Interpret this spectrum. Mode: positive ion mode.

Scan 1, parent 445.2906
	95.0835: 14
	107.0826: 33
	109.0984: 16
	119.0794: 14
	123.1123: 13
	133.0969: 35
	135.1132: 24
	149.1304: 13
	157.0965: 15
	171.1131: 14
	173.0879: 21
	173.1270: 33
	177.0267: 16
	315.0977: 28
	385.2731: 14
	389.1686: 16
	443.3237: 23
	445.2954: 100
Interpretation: Low-mass fragments fit 133.0969 C5H13N2O2+. Formula: undetermined. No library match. Retention 9.1 min.

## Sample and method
Organism or sample type: Homo sapiens
Acquired on: maXis
Study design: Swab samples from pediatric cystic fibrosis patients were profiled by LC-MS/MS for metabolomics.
Method: maXis LC-MS/MS
Clinical group: pediatric cystic fibrosis
Data set: Pediatric CF samples
